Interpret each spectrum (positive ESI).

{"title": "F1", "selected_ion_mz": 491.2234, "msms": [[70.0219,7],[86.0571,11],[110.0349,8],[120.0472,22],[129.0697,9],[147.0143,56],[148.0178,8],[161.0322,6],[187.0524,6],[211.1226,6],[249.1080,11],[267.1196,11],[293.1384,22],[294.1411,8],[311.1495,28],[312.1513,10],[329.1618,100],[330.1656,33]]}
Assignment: Low-mass fragments fit 110.0349 C4H4N3O+. Formula: undetermined. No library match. Eluted at 3.4 min.

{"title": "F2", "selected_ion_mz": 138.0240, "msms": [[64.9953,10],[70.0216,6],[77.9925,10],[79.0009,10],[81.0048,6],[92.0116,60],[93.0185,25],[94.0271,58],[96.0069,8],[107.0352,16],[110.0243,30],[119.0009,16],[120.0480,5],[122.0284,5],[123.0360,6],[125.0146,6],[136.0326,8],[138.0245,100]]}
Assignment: Formula: undetermined. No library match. Eluted at 0.3 min.

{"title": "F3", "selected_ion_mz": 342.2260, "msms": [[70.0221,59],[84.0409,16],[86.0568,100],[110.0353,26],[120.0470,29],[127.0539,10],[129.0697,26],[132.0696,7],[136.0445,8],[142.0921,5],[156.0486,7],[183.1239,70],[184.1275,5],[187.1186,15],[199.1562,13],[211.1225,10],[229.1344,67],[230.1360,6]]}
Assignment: Low-mass fragments fit 127.0539 C10H7+. Formula: undetermined. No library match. Eluted at 2.7 min.

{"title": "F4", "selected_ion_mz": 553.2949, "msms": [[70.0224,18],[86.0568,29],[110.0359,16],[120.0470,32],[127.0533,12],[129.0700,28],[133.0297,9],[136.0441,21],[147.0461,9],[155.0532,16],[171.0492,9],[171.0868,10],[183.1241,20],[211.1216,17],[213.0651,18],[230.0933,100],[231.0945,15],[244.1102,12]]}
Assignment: Low-mass fragments fit 171.0868 C6H11N4O2+. Formula: undetermined. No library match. Eluted at 2.7 min.

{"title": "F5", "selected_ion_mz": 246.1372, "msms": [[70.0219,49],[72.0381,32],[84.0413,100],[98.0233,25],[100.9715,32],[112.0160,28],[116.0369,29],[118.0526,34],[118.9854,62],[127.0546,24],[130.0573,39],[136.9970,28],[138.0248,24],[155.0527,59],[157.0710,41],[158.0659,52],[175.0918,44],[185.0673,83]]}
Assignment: Formula: undetermined. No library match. Eluted at 0.2 min.

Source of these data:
Sample origin: Paenibacillus
Instrument: impact HD
Preparation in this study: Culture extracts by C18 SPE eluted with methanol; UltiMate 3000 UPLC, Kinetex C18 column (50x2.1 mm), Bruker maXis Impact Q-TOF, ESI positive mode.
Sample: material: bacterial culture extract; treatment: coffee extract; time: 96 h; medium: Nutrient Broth
Title: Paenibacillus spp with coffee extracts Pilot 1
